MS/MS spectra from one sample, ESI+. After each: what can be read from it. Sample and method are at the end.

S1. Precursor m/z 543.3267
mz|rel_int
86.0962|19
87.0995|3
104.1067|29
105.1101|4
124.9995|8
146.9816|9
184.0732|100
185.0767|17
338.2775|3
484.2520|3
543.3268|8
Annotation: The ion is C26H50NNaO7P+. Likely class: Glycerophospholipids. The selected precursor is its M+1 isotope peak. Confidence 0.95. Elutes at 5.4 min. Collision energy 35.

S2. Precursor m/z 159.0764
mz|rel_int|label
42.0337|4|
58.0649|6|C3H8N+
69.0444|4|
72.0805|2|
81.0444|5|C4H5N2+
82.0522|73|
83.0600|5|C4H7N2+
95.0600|100|C5H7N2+
98.0471|3|
111.0549|80|C5H7N2O+
123.0549|6|C6H7N2O+
141.0655|14|C6H9N2O2+
159.0759|13|C6H11N2O3+ precursor
Annotation: Tentatively 1-(1H-imidazol-4-yl)propane-1,2,3-triol, OCC(O)C(O)c1c[nH]cn1 (C6H10N2O3, [M+H]+). Likely class: Azoles. Confidence 0.67. Elutes at 5.4 min. Collision energy 35.
Ranked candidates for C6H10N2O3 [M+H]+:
- 1-(1H-imidazol-4-yl)propane-1,2,3-triol, OCC(O)C(O)c1c[nH]cn1, p=0.67
- 1-(1H-imidazol-2-yl)propane-1,2,3-triol, OCC(O)C(O)c1ncc[nH]1, p=0.03
- none of these, p=0.30

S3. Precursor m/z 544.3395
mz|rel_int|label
86.0962|21|C5H12N+
104.1068|61|C5H14NO+
124.9996|9|C2H6O4P+
184.0732|100|C5H15NO4P+
544.3386|9|C28H51NO7P+ precursor
Annotation: Tentatively the lipid LPC 20:4 (C28H50NO7P, [M+H]+). Confidence 0.54. Elutes at 5.3 min. Collision energy 35.

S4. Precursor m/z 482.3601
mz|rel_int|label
60.0805|6|C3H10N+
86.0962|22|C5H12N+
104.1067|100|C5H14NO+
124.9995|12|C2H6O4P+
184.0732|83|C5H15NO4P+
341.3049|3|
482.3613|5|C24H53NO6P+ precursor
Annotation: Tentatively the lipid LPC O-16:0 (C24H52NO6P, [M+H]+). Confidence 0.68. The spectrum may be mixed. Elutes at 5.2 min. Collision energy 35.

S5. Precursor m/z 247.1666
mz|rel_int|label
83.0600|3|
107.0600|3|
124.0864|100|C6H10N3+
148.0864|4|
Annotation: Ion formula probably C12H19N6+. Confidence 0.74. Elutes at 5.3 min. Collision energy 35.

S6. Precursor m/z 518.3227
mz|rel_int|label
60.0805|4|C3H10N+
86.0961|26|C5H12N+
104.1067|100|C5H14NO+
124.9996|6|
146.9816|9|C2H5NaO4P+
184.0732|69|
313.2742|5|
459.2491|8|
518.3234|17|C24H50NNaO7P+ precursor
Annotation: Likely the lipid LPC 16:0 (C24H50NO7P, [M+Na]+). This ion alone may not settle the call. Confidence 0.83. Elutes at 5.2 min. Collision energy 35.

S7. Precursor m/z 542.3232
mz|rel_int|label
86.0963|18|C5H12N+
104.1068|30|C5H14NO+
124.9996|7|C2H6O4P+
146.9816|9|
184.0732|100|C5H15NO4P+
337.2734|3|
483.2476|3|
542.3218|7|C28H49NO7P+ precursor
Annotation: Likely the lipid LPC 20:5 (C28H48NO7P, [M+H]+). Confidence 0.81. Elutes at 5.4 min. Collision energy 35.

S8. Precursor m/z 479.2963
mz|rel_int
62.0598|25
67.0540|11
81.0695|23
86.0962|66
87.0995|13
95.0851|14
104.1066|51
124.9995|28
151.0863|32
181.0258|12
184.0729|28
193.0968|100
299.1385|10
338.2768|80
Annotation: Ion formula probably C23H45NO7P+. The selected precursor is its M+1 isotope peak. Confidence 0.75. Elutes at 5.4 min. Collision energy 35.

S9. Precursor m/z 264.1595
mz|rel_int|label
59.0603|4|
70.0649|8|C4H8N+
88.0755|57|C4H10NO+
89.0788|18|
91.0541|4|
109.0645|6|C7H9O+
110.0681|6|
121.0646|25|C8H9O+
122.0679|22|
128.1068|21|C7H14NO+
129.1102|20|
149.0960|63|C10H13O+
150.0994|100|
178.0944|5|
Annotation: Likely formula C15H21NO3 ([M+H]+, ion C15H22NO3+). Confidence 0.96. Elutes at 5.3 min. Collision energy 35.
Ranked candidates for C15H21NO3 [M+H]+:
- 1-(4-methoxyphenyl)-2-methyl-2-morpholin-4-ylpropan-1-one, COc1ccc(C(=O)C(C)(C)N2CCOCC2)cc1, p=0.27
- 1-(3-methoxyphenyl)-2-methyl-2-morpholin-4-ylpropan-1-one, COc1cccc(C(=O)C(C)(C)N2CCOCC2)c1, p=0.05
- 2-(4-methoxyphenyl)-2-methyl-1-morpholin-4-ylpropan-1-one, COc1ccc(C(C)(C)C(=O)N2CCOCC2)cc1, p=0.04
- none of these, p=0.64

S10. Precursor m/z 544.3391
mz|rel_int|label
86.0962|23|C5H12N+
104.1068|78|C5H14NO+
124.9996|10|C2H6O4P+
184.0731|100|C5H15NO4P+
544.3383|10|C28H51NO7P+ precursor
Annotation: Tentatively the lipid LPC 20:4 (C28H50NO7P, [M+H]+). Confidence 0.54. Elutes at 5.2 min. Collision energy 35.

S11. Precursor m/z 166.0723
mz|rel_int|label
42.0337|45|C2H4N+
45.0334|13|C2H5O+
55.0289|18|C2H3N2+
67.0288|15|C3H3N2+
69.0444|23|C3H5N2+
79.0287|19|C4H3N2+
83.0602|15|C4H7N2+
106.0397|18|C5H4N3+
107.0235|17|C5H3N2O+
120.0805|14|
124.0500|55|C5H6N3O+
124.0865|66|
149.0455|30|C6H5N4O+
166.0718|100|C6H8N5O+ precursor
Annotation: Tentatively 7-MeG, Cn1cnc2nc(N)nc(O)c21 (C6H7N5O, [M+H]+). Likely class: Imidazopyrimidines. Confidence 0.52. Elutes at 5.2 min. Collision energy 35.
Ranked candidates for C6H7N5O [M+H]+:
- 7-MeG, Cn1cnc2nc(N)nc(O)c21, p=0.52
- 9-Methylguanine, Cn1cnc2c(O)nc(N)nc21, p=0.17
- 8-amino-6-methyl-1,7-dihydropurin-2-one, Cc1[nH]c(=O)nc2nc(N)[nH]c12, p=0.03
- none of these, p=0.28

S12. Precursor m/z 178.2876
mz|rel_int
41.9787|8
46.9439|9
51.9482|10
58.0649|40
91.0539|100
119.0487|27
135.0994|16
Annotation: No formula scored well. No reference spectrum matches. The spectrum may be mixed. Elutes at 5.4 min. Collision energy 35.

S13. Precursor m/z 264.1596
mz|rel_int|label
59.0602|4|
70.0648|9|C4H8N+
88.0753|56|C4H10NO+
89.0787|20|
109.0643|6|C7H9O+
110.0678|6|
121.0643|18|C8H9O+
122.0677|19|
128.1066|25|C7H14NO+
129.1098|17|
149.0956|58|C10H13O+
150.0990|100|
178.0940|3|
199.1878|3|
Annotation: Likely formula C15H21NO3 ([M+H]+, ion C15H22NO3+). Confidence 0.96. Elutes at 5.4 min. Collision energy 35.
Ranked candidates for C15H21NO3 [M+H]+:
- 1-(4-methoxyphenyl)-2-methyl-2-morpholin-4-ylpropan-1-one, COc1ccc(C(=O)C(C)(C)N2CCOCC2)cc1, p=0.27
- 1-(3-methoxyphenyl)-2-methyl-2-morpholin-4-ylpropan-1-one, COc1cccc(C(=O)C(C)(C)N2CCOCC2)c1, p=0.05
- 2-(4-methoxyphenyl)-2-methyl-1-morpholin-4-ylpropan-1-one, COc1ccc(C(C)(C)C(=O)N2CCOCC2)cc1, p=0.04
- none of these, p=0.64

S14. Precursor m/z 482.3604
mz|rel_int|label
60.0805|5|C3H10N+
86.0962|21|C5H12N+
104.1067|100|C5H14NO+
124.9995|10|C2H6O4P+
184.0732|74|C5H15NO4P+
341.3049|2|
482.3611|5|C24H53NO6P+ precursor
Annotation: Likely the lipid LPC O-16:0 (C24H52NO6P, [M+H]+). Confidence 0.83. The spectrum may be mixed. Elutes at 5.3 min. Collision energy 35.

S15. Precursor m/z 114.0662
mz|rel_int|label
43.0289|5|
44.0129|4|
44.0493|100|C2H6N+
55.0539|2|
60.0554|2|
69.0696|3|
79.0539|3|
114.0658|23|C4H8N3O+ precursor
Annotation: Likely Creatinine, CN1CC(=O)NC1=N or a close isomer (C4H7N3O, [M+H]+). Confidence 0.70. Elutes at 5.2 min. Collision energy 35.
Ranked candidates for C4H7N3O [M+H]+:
- Creatinine, CN1CC(=O)NC1=N, p=0.50
- none of these, p=0.50

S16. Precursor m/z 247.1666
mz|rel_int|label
83.0600|3|
107.0600|3|
124.0865|100|C6H10N3+
148.0865|3|
Annotation: Ion formula probably C12H19N6+. Confidence 0.74. Elutes at 5.2 min. Collision energy 35.

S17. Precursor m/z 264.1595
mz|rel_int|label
59.0602|7|
70.0648|8|C4H8N+
88.0754|61|C4H10NO+
89.0788|21|
109.0645|8|C7H9O+
121.0645|22|C8H9O+
122.0679|21|
124.0866|4|
128.1068|23|C7H14NO+
129.1101|15|
148.0865|3|
149.0959|62|C10H13O+
150.0993|100|
178.0945|4|
Annotation: Likely formula C15H21NO3 ([M+H]+, ion C15H22NO3+). Confidence 0.96. Elutes at 5.4 min. Collision energy 35.
Ranked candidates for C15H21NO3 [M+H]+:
- 1-(4-methoxyphenyl)-2-methyl-2-morpholin-4-ylpropan-1-one, COc1ccc(C(=O)C(C)(C)N2CCOCC2)cc1, p=0.27
- 1-(3-methoxyphenyl)-2-methyl-2-morpholin-4-ylpropan-1-one, COc1cccc(C(=O)C(C)(C)N2CCOCC2)c1, p=0.05
- 2-(4-methoxyphenyl)-2-methyl-1-morpholin-4-ylpropan-1-one, COc1ccc(C(C)(C)C(=O)N2CCOCC2)cc1, p=0.04
- none of these, p=0.64

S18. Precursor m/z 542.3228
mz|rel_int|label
86.0963|23|C5H12N+
104.1068|100|C5H14NO+
124.9996|7|C2H6O4P+
146.9816|10|
184.0731|74|C5H15NO4P+
337.2735|3|
483.2474|8|
542.3218|13|C28H49NO7P+ precursor
Annotation: Likely the lipid LPC 20:5 (C28H48NO7P, [M+H]+). Confidence 0.80. Elutes at 5.3 min. Collision energy 35.

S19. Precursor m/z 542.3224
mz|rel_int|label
86.0963|25|C5H12N+
104.1068|100|C5H14NO+
124.9996|8|C2H6O4P+
146.9815|10|
184.0731|79|C5H15NO4P+
337.2730|3|
483.2470|7|
542.3219|13|C28H49NO7P+ precursor
Annotation: Likely the lipid LPC 20:5 (C28H48NO7P, [M+H]+). Confidence 0.81. Elutes at 5.2 min. Collision energy 35.

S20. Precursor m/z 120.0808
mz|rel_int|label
42.0337|4|C2H4N+
51.0227|7|C4H3+
65.0383|20|C5H5+
77.0382|17|C6H5+
80.0491|8|C5H6N+
91.0539|12|C7H7+
92.0490|8|C6H6N+
93.0694|4|C7H9+
95.0488|28|
96.0441|3|
103.0538|13|C8H7+
105.0444|8|
110.0597|7|
120.0803|100|C8H10N+ precursor
Annotation: The ion is C8H10N+. Likely class: Pyridines and derivatives. A better scan would help confirm this. Confidence 0.98. Elutes at 5.2 min. Collision energy 35.

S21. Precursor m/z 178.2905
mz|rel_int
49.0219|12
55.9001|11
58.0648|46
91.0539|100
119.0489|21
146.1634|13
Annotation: No formula scored well. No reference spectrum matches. The spectrum may be mixed. Elutes at 5.5 min. Collision energy 35.

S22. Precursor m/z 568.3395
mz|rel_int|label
86.0962|14|C5H12N+
104.1067|15|C5H14NO+
124.9995|7|C2H6O4P+
184.0732|100|C5H15NO4P+
568.3411|3|C30H51NO7P+ precursor
Annotation: Likely the lipid LPC 22:6 (C30H50NO7P, [M+H]+). Confidence 0.88. Elutes at 5.3 min. Collision energy 35.

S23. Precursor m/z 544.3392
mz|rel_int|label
86.0962|24|C5H12N+
104.1068|86|C5H14NO+
105.1101|4|
124.9996|10|C2H6O4P+
184.0731|100|C5H15NO4P+
185.0765|4|
186.0776|2|
Annotation: Tentatively the lipid LPC 20:4 (C28H50NO7P, [M+H]+). Confidence 0.54. Elutes at 5.2 min. Collision energy 35.

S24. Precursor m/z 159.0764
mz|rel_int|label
42.0337|4|C2H4N+
69.0444|4|
81.0444|5|C4H5N2+
82.0522|80|
83.0600|6|C4H7N2+
95.0600|100|C5H7N2+
98.0470|4|
111.0549|80|C5H7N2O+
123.0548|6|C6H7N2O+
141.0654|11|C6H9N2O2+
159.0759|12|C6H11N2O3+ precursor
Annotation: Tentatively 1-(1H-imidazol-4-yl)propane-1,2,3-triol, OCC(O)C(O)c1c[nH]cn1 (C6H10N2O3, [M+H]+). Likely class: Azoles. Confidence 0.67. Elutes at 5.3 min. Collision energy 35.
Ranked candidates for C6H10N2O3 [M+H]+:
- 1-(1H-imidazol-4-yl)propane-1,2,3-triol, OCC(O)C(O)c1c[nH]cn1, p=0.67
- 1-(1H-imidazol-2-yl)propane-1,2,3-triol, OCC(O)C(O)c1ncc[nH]1, p=0.03
- none of these, p=0.30

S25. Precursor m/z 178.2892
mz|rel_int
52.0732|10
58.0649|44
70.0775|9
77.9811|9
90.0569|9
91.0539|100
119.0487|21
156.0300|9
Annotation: No formula scored well. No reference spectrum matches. Elutes at 5.5 min. Collision energy 35.

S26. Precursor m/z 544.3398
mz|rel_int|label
86.0962|13|C5H12N+
87.0995|3|
104.1067|16|C5H14NO+
105.1101|4|
124.9995|7|C2H6O4P+
184.0732|100|C5H15NO4P+
185.0765|21|
Annotation: Likely the lipid LPC 20:4 (C28H50NO7P, [M+H]+). Confidence 0.88. Elutes at 5.3 min. Collision energy 35.

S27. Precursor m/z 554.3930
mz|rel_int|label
86.0963|15|C5H12N+
87.0997|2|
104.1068|77|C5H14NO+
105.1102|16|
124.9996|7|C2H6O4P+
184.0732|100|C5H15NO4P+
185.0766|21|
314.2766|2|
479.3322|3|
496.3399|4|
497.3424|29|
Annotation: Likely formula C26H53N2O7P ([M+NH4]+, ion C26H57N3O7P+). Confidence 0.70. Elutes at 5.5 min. Collision energy 35.

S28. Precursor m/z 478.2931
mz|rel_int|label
62.0598|13|C2H8NO+
67.0539|7|C5H7+
71.0727|8|
71.0852|5|C5H11+
81.0696|10|C6H9+
86.0961|100|C5H12N+
95.0852|13|C7H11+
109.1008|7|C8H13+
124.9994|25|C2H6O4P+
163.0150|36|C5H8O4P+
181.0257|7|C5H10O5P+
184.0729|13|C5H15NO4P+
337.2732|37|C21H37O3+
419.2551|6|C21H40O6P+
Annotation: Ion formula probably C23H45NO7P+. Likely class: Glycerophospholipids. Confidence 0.77. Elutes at 5.5 min. Collision energy 35.

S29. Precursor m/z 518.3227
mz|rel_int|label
60.0805|5|C3H10N+
86.0961|21|C5H12N+
104.1067|100|C5H14NO+
124.9995|6|
146.9814|7|C2H5NaO4P+
184.0732|73|
313.2743|5|
459.2488|7|
518.3233|11|C24H50NNaO7P+ precursor
Annotation: Likely the lipid LPC 16:0 (C24H50NO7P, [M+Na]+). This ion alone may not settle the call. Confidence 0.82. Elutes at 5.3 min. Collision energy 35.

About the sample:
Organism: Homo sapiens
MS platform: Thermo Orbitrap Fusion Lumos Tribrid
Material: bone marrow serum
Method: HILIC positive
Time: day 28 after CAR T infusion
Treatment: CD19 CAR T cell therapy
Clinical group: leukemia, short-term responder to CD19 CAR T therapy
This injection: sample source: Bone marrow serum
Dataset: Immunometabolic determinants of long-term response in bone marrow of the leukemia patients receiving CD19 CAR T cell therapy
